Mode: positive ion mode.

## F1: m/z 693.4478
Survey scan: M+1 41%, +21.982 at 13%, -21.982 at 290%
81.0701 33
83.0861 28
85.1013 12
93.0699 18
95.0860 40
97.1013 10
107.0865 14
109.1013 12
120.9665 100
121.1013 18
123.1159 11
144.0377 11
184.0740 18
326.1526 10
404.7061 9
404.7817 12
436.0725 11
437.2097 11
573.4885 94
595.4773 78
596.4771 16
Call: Ion formula C37H67NaO8P+; adduct and structure open. Retention time: 6.0 min. Energy setting: 30.

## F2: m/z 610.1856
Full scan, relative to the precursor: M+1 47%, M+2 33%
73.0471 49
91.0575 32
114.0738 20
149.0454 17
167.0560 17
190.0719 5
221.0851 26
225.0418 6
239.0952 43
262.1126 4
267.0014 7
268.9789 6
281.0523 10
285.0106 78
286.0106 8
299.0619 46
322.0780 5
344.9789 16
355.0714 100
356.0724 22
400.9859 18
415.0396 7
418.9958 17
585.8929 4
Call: Reads as siloxane background ion. (p = 0.95). Retention time: 6.0 min. Energy setting: 30.

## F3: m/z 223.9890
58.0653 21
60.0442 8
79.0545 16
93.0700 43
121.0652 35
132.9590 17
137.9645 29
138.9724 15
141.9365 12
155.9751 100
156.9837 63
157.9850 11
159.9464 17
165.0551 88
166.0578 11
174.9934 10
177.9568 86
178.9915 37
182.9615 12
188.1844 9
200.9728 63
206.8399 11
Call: Reads as inorganic or metal-containing ion. A better scan would help confirm this. (p = 0.78). Retention time: 6.0 min. Energy setting: 30.

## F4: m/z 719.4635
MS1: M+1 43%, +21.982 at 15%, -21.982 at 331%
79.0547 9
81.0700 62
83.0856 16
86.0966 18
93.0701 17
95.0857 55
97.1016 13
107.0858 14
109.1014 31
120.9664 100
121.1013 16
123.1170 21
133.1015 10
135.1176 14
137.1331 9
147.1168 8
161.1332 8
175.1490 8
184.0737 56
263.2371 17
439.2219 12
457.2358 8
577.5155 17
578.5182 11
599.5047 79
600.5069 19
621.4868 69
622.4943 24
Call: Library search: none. No confident formula. Losses from the precursor: H3PO4 to 621.4868. Fragments with one fitting formula: 161.1332 C12H17+, 147.1168 C11H15+, 137.1331 C10H17+, 133.1015 C10H13+, 123.1170 C9H15+, 121.1013 C9H13+, 109.1014 C8H13+, 107.0858 C8H11+, 97.1016 C7H13+, 95.0857 C7H11+, 93.0701 C7H9+, 86.0966 C5H12N+, 83.0856 C6H11+, 81.0700 C6H9+, 79.0547 C6H7+. Retention time: 6.0 min. Energy setting: 30.

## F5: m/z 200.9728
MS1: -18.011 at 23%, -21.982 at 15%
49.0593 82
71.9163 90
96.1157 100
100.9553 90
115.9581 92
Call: Reads as inorganic or metal-containing ion. (p = 0.65). Retention time: 6.0 min. Energy setting: 30.

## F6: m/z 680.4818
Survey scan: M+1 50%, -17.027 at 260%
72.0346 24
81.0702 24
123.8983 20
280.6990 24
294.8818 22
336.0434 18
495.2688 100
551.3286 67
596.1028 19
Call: Tentative composition C42H67NO4P+. A better scan would help confirm this. Retention time: 6.0 min. Energy setting: 30.

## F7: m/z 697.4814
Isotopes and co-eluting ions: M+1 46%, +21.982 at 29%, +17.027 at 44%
79.0544 13 C6H7+
81.0700 69 C6H9+
83.0857 21 C6H11+
93.0701 21 C7H9+
95.0857 72 C7H11+
97.1014 14 C7H13+
98.9844 13 H4O4P+
107.0858 18 C8H11+
109.1014 37 C8H13+
119.0858 12 C9H11+
121.1014 25 C9H13+
123.1172 22 C9H15+
133.1013 16 C10H13+
135.1171 18 C10H15+
137.1327 14 C10H17+
147.1172 16 C11H15+
149.1327 14 C11H17+
155.0106 17 C3H8O5P+
161.1331 15 C12H17+
163.1484 14 C12H19+
175.1488 15 C13H19+
261.2220 12 C18H29O+
263.2369 26 C18H31O+
337.2748 43 C21H37O3+
525.4670 17 C36H61O2+
543.4781 23 C36H63O3+
599.5041 100 C39H67O4+ loss of H3PO4
600.5078 25
Call: Tentatively the lipid PA 36:4 (C39H69O8P, [M+H]+). (p = 0.56). Retention time: 6.0 min. Energy setting: 30.

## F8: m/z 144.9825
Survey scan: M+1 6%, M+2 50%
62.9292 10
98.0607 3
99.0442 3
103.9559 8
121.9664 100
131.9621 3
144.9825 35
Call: Reads as inorganic or metal-containing ion. (p = 0.80). Retention time: 6.0 min. Energy setting: 30.

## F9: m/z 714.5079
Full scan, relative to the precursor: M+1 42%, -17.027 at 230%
81.0701 66 C6H9+
83.0856 10 C6H11+
91.0542 7 C7H7+
93.0703 14 C7H9+
95.0856 63 C7H11+
96.0891 7
97.1013 14 C7H13+
107.0858 13 C8H11+
109.1012 32 C8H13+
121.1016 24 C9H13+
123.1166 28 C9H15+
133.1016 17 C10H13+
135.1174 10 C10H15+
137.1335 11 C10H17+
147.1173 8 C11H15+
149.1333 15 C11H17+
155.0112 14 C3H8O5P+
158.0126 7
161.1334 12 C12H17+
175.1493 11 C13H19+
189.1655 7
245.2285 13
263.2365 33 C18H31O+
337.2747 12 C21H37O3+
437.2050 15
459.1888 23
599.5029 100
600.5120 31 C35H71NO4P+
Call: Ion formula C39H73NO8P+; adduct and structure open. Class: Glycerophospholipids. (p = 0.96). Retention time: 6.0 min. Energy setting: 30.

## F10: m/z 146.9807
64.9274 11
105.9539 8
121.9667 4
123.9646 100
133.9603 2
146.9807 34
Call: Probably not a sample metabolite as such: magnesium adduct ion, MgC2H4N2O2Cl+. (p = 0.69). Retention time: 6.0 min. Energy setting: 30.

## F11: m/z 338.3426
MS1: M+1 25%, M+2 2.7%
55.0543 26 C4H7+
57.0700 76 C4H9+
67.0544 18 C5H7+
69.0701 82 C5H9+
71.0857 46 C5H11+
81.0701 48 C6H9+
83.0857 100 C6H11+
85.1013 31 C6H13+
93.0701 15 C7H9+
95.0858 52 C7H11+
97.0651 19 C6H9O+
97.1014 94 C7H13+
100.0759 28 C5H10NO+
107.0860 20 C8H11+
109.1014 32 C8H13+
111.0807 23 C7H11O+
111.1170 40 C8H15+
114.0916 37 C6H12NO+
121.1014 32 C9H13+
123.1173 18 C9H15+
125.0963 18 C8H13O+
128.1075 23 C7H14NO+
135.1172 42 C10H15+
149.1327 30 C11H17+
163.1485 17 C12H19+
303.3054 27 C22H39+ loss of H2O + NH3
321.3156 19 C22H41O+ loss of NH3
338.3431 31 C22H44NO+ precursor
Call: Ion C22H44NO+, likely [M+H]+ of C22H43NO; structure open. (p = 0.94). Retention time: 6.0 min. Energy setting: 30.

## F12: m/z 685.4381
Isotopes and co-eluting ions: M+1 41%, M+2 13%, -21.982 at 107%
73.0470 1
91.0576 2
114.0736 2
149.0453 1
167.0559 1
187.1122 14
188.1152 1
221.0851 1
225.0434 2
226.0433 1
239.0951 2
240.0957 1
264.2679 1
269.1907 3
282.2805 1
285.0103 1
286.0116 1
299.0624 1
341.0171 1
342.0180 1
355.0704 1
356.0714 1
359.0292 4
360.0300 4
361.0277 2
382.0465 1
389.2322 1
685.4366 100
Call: Reads as siloxane background ion. (p = 0.95). Retention time: 6.0 min. Energy setting: 30.

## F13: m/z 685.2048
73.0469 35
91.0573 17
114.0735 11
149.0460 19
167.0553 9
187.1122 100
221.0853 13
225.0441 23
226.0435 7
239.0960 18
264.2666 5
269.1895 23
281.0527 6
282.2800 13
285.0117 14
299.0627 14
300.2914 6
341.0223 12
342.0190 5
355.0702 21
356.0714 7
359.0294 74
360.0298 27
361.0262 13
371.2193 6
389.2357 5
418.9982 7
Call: Reads as siloxane background ion. (p = 0.95) The spectrum may be mixed. Retention time: 6.0 min. Energy setting: 30.

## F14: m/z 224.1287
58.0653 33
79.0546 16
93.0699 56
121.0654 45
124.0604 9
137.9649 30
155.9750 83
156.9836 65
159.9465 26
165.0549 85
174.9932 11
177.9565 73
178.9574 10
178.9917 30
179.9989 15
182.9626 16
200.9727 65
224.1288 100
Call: Tentative composition C12H18NO3+. Some main peaks are unassigned, so the spectrum may be mixed. The spectrum may be mixed. Retention time: 6.0 min. Energy setting: 30.

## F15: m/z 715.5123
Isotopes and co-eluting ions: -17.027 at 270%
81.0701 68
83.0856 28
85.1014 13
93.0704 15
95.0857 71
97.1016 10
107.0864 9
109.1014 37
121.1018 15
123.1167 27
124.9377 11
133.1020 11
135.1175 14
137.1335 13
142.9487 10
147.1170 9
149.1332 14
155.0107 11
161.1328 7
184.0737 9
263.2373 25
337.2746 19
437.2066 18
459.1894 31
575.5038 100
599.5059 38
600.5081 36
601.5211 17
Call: Ion formula C39H73NO8P+; adduct and structure open. What was isolated is the M+1 isotope of that ion. (p = 0.94). Retention time: 6.0 min. Energy setting: 30.

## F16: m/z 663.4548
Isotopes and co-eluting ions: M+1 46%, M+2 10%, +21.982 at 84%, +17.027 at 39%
383.1414 6 C22H24O4P+
439.2040 36 C26H32O4P+
440.2074 5
495.2665 100 C30H40O4P+
496.2700 17
551.3293 21 C34H48O4P+
552.3330 4
Call: Likely Tris(2,4-di-tert-butylphenyl)phosphate, CC(C)(C)c1ccc(OP(=O)(Oc2ccc(C(C)(C)C)cc2C(C)(C)C)Oc2ccc(C(C)(C)C)cc2C(C)(C)C)c(C(C)(C)C)c1 (C42H63O4P, [M+H]+). (p = 0.83). Retention time: 6.0 min. Energy setting: 30.
Chance of each structure for C42H63O4P [M+H]+: Tris(2,4-di-tert-butylphenyl)phosphate, CC(C)(C)c1ccc(OP(=O)(Oc2ccc(C(C)(C)C)cc2C(C)(C)C)Oc2ccc(C(C)(C)C)cc2C(C)(C)C)c(C(C)(C)C)c1, p=0.83; something else, p=0.17

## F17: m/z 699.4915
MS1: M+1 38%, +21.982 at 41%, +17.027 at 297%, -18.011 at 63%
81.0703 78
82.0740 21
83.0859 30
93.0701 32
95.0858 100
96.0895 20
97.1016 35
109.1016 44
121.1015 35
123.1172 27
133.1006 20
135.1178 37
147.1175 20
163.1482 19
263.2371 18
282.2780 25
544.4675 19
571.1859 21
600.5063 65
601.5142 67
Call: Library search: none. No confident formula. Losses from the precursor: H3PO4 to 601.5142. Fragments with one fitting formula: 163.1482 C12H19+, 147.1175 C11H15+, 123.1172 C9H15+, 121.1015 C9H13+, 109.1016 C8H13+, 97.1016 C7H13+, 95.0858 C7H11+, 93.0701 C7H9+, 83.0859 C6H11+, 81.0703 C6H9+. Retention time: 6.0 min. Energy setting: 30.

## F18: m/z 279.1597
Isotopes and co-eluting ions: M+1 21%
57.0700 20 C4H9+
67.0542 10 C5H7+
81.0696 12 C6H9+
95.0861 8 C7H11+
149.0236 100 C8H5O3+
201.0462 12
219.0574 10
254.0189 12
Call: [M+H]+ of C16H22O4; probably Dibutyl phthalate, CCCCOC(=O)c1ccccc1C(=O)OCCCC or a near isomer. (p = 0.80). Retention time: 6.0 min. Energy setting: 30.
Chance of each structure for C16H22O4 [M+H]+: Dibutyl phthalate, CCCCOC(=O)c1ccccc1C(=O)OCCCC, p=0.80; Diisobutyl phthalate, CC(C)COC(=O)c1ccccc1C(=O)OCC(C)C, p=0.06; something else, p=0.14

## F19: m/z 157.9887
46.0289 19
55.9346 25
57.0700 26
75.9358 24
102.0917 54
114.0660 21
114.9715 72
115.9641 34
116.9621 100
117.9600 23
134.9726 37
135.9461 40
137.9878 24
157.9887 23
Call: Reads as inorganic or metal-containing ion. (p = 0.80). Retention time: 6.0 min. Energy setting: 30.

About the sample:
Mass spectrometer: Thermo Orbitrap Exploris 120
Strain: isolate A40
Material: sterilized milk culture
Method: positive ion mode
Group: psychrophile
Treatment: psychrophilic isolate inoculated, 6.5 C for 10 days
Run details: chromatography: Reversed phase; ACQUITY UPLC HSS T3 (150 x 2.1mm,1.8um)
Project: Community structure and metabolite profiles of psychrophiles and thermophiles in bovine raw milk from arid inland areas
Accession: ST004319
